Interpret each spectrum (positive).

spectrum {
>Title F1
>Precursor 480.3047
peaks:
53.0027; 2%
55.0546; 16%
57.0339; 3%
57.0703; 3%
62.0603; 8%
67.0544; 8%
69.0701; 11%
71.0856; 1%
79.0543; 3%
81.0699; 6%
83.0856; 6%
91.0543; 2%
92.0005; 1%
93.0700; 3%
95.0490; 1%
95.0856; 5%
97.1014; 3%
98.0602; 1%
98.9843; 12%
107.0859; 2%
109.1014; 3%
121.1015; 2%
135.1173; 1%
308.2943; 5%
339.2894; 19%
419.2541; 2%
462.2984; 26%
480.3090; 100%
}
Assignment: By mass alone: 121.1015 C9H13+, 109.1014 C8H13+, 107.0859 C8H11+, 98.0602 C5H8NO+, 97.1014 C7H13+, 95.0856 C7H11+, 93.0700 C7H9+, 91.0543 C7H7+, 83.0856 C6H11+, 81.0699 C6H9+, 79.0543 C6H7+, 71.0856 C5H11+, 69.0701 C5H9+, 67.0544 C5H7+, 62.0603 C2H8NO+, 57.0703 C4H9+, 57.0339 C3H5O+, 55.0546 C4H7+. It comes off at 7.8 min. Energy setting: 53.

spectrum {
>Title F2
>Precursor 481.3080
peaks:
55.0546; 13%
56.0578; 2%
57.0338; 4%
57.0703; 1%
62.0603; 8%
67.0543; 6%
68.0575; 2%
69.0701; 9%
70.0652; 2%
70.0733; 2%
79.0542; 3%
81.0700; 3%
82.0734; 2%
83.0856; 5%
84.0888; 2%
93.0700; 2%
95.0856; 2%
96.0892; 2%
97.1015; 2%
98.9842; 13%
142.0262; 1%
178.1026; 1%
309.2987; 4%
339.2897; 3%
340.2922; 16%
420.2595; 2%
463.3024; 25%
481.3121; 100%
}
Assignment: By mass alone: 97.1015 C7H13+, 95.0856 C7H11+, 93.0700 C7H9+, 83.0856 C6H11+, 81.0700 C6H9+, 79.0542 C6H7+, 70.0652 C4H8N+, 69.0701 C5H9+, 67.0543 C5H7+, 62.0603 C2H8NO+, 57.0703 C4H9+, 57.0338 C3H5O+, 55.0546 C4H7+. It comes off at 7.8 min. Energy setting: 53.

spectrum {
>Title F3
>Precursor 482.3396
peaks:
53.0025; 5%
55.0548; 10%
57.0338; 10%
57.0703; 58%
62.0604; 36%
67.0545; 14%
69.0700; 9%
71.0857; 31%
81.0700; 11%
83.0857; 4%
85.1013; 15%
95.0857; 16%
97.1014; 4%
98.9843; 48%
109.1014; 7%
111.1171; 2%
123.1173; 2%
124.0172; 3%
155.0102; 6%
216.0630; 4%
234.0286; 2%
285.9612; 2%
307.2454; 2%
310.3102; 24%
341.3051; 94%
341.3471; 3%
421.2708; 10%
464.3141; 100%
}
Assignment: By mass alone: 109.1014 C8H13+, 95.0857 C7H11+, 85.1013 C6H13+, 81.0700 C6H9+, 71.0857 C5H11+, 69.0700 C5H9+, 67.0545 C5H7+, 62.0604 C2H8NO+, 57.0703 C4H9+, 57.0338 C3H5O+, 55.0548 C4H7+. It comes off at 7.9 min. Energy setting: 53.

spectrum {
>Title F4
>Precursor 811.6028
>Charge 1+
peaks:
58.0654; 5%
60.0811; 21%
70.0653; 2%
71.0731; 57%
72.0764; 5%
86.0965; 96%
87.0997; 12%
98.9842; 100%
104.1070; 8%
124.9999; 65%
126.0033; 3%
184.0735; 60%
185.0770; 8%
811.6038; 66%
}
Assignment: Probably PC 38:4, C46H84NO8P, as [M+H]+. What was isolated is the M+1 isotope of that ion. It comes off at 8.1 min. Energy setting: 53.

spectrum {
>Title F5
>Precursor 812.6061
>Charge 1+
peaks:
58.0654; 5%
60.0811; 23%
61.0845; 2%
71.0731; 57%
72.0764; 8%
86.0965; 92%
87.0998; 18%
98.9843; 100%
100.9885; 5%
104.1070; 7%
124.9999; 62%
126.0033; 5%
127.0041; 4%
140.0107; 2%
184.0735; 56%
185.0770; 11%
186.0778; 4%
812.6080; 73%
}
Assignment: By mass alone: 104.1070 C5H14NO+, 86.0965 C5H12N+, 60.0811 C3H10N+. It comes off at 8.1 min. Energy setting: 53.

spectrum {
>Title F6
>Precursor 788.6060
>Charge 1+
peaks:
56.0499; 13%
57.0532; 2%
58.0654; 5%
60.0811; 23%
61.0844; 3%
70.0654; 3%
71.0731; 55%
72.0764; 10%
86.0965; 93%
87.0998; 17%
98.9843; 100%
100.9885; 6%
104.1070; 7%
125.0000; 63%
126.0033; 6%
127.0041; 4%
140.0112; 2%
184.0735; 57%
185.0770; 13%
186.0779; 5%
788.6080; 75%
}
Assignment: By mass alone: 104.1070 C5H14NO+, 86.0965 C5H12N+, 60.0811 C3H10N+, 58.0654 C3H8N+, 56.0499 C3H6N+. It comes off at 8.3 min. Energy setting: 53.

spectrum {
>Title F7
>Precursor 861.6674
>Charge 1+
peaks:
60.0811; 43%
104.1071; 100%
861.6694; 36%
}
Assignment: By mass alone: 104.1071 C5H14NO+, 60.0811 C3H10N+. It comes off at 8.4 min. Energy setting: 53.

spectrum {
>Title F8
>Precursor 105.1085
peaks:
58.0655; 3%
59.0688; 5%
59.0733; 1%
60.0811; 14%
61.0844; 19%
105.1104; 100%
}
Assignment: Unknown. It comes off at 8.5 min. Energy setting: 53.

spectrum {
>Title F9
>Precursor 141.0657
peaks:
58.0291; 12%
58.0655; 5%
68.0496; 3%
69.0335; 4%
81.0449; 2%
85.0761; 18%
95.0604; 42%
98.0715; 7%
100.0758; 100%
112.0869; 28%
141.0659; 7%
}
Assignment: Best ion formula, uncertain: C6H9N2O2+. The spectrum may be mixed. It comes off at 9.3 min. Energy setting: 53.

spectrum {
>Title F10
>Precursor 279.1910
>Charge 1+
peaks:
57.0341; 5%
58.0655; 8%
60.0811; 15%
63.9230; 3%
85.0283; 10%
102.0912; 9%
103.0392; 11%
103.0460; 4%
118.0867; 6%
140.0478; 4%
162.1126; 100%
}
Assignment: Tentative formulas, best first: C12H27N2O5+ 0.71. Assuming C12H27N2O5+: main product ions: 162.1126 C7H16NO3+, 118.0867 C5H12NO2+, 103.0392 C4H7O3+, 102.0912 C5H12NO+, 85.0283 C4H5O2+, 60.0811 C3H10N+, 58.0655 C3H8N+, 57.0341 C3H5O+. It comes off at 10.1 min. Energy setting: 53.

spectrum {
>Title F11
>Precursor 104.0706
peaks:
58.0655; 65% C3H8N+
60.0811; 36% C3H10N+
61.0109; 3%
63.0484; 4%
69.0336; 32% C4H5O+
86.0602; 25% C4H8NO+
86.9630; 2%
87.0442; 100% C4H7O2+
104.0708; 16% C4H10NO2+ precursor
}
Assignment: Likely gamma-Aminobutyric acid, NCCCC(=O)O (C4H9NO2, [M+H]+). It comes off at 12.1 min. Energy setting: 53.
Possible structures for C4H9NO2 [M+H]+ (probability): gamma-Aminobutyric acid, NCCCC(=O)O (0.72) | none of these (0.28)

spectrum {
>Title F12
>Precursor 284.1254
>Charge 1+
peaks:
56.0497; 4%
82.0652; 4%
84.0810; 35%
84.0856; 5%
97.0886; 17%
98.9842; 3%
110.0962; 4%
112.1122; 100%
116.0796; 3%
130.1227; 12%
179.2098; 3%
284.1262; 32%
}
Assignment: Tentative formulas, best first: C10H23NO6P+ 0.82. Top candidate: [M+H]+ of C10H22NO6P. Assuming C10H23NO6P+: assigned ions: 130.1227 C7H16NO+, 112.1122 C7H14N+, 84.0810 C5H10N+, 56.0497 C3H6N+. It comes off at 12.3 min. Energy setting: 53.

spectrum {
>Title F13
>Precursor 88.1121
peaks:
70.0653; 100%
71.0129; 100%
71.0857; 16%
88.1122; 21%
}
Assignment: Composition C5H14N+; not identified further. The spectrum may be mixed. It comes off at 12.5 min. Energy setting: 53.

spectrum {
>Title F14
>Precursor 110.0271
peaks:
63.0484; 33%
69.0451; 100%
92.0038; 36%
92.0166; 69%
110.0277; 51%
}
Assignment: Composition C2H8NO2S+; not identified further. It comes off at 13.2 min. Energy setting: 53.

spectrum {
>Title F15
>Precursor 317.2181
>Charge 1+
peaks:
56.0499; 5% C3H6N+
69.0701; 11% C5H9+
70.0657; 3%
84.0809; 100% C5H10N+
86.0966; 43% C5H12N+
129.1028; 18% C6H13N2O+
130.0870; 15% C6H12NO2+
143.1187; 11% C7H15N2O+
147.1135; 13% C6H15N2O2+
204.1351; 7% C8H18N3O3+
312.0784; 5%
317.2184; 74% C14H29N4O4+ precursor
}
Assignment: Tentatively glycylisoleucyllysine, CCC(C)C(NC(=O)CN)C(=O)NC(CCCCN)C(=O)O or a related isomer (C14H28N4O4, [M+H]+). It comes off at 15.6 min. Energy setting: 53.
Possible structures for C14H28N4O4 [M+H]+ (probability): glycylisoleucyllysine, CCC(C)C(NC(=O)CN)C(=O)NC(CCCCN)C(=O)O (0.09) | glycylleucyllysine, CC(C)CC(NC(=O)CN)C(=O)NC(CCCCN)C(=O)O (0.04) | none of these (0.87)

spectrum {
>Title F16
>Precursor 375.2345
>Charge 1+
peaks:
70.0653; 100% C4H8N+
74.0601; 15% C3H8NO+
92.0044; 6%
95.0602; 6% C5H7N2+
187.1871; 6%
375.2350; 71% C15H31N6O5+ precursor
}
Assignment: Ion C15H31N6O5+, likely [M+H]+ of C15H30N6O5; structure open. A better scan would help confirm this. It comes off at 16.6 min. Energy setting: 53.

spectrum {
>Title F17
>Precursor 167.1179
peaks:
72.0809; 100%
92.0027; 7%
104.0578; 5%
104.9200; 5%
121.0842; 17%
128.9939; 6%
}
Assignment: By mass alone: 72.0809 C4H10N+. The spectrum may be mixed. It comes off at 18.0 min. Energy setting: 53.

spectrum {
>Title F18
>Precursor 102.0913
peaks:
58.0654; 20% C3H8N+
61.0287; 40%
61.0399; 100%
69.0462; 4%
70.0651; 7% C4H8N+
72.0445; 31% C3H6NO+
87.0679; 97%
102.0913; 85% C5H12NO+ precursor
}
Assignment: Composition C5H12NO+; not identified further. It comes off at 23.4 min. Energy setting: 53.

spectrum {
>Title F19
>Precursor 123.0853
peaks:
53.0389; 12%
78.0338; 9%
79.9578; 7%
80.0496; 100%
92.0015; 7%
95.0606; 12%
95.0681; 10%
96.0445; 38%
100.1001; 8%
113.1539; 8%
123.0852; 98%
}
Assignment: No annotation. The spectrum may be mixed. It comes off at 24.8 min. Energy setting: 53.

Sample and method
Sample origin: Mus musculus
Mass spectrometer: Thermo Q Exactive Orbitrap
Time: 4 h after injection
Material: duodenum intestinal content
Dose: 3 µg per mouse
Treatment: intracerebroventricular leptin
Sample metadata: chromatography: HILIC; Merck SeQuant ZIC-HILIC (150 x 2.1 mm, 5 µm); treatment group: Leptin
Data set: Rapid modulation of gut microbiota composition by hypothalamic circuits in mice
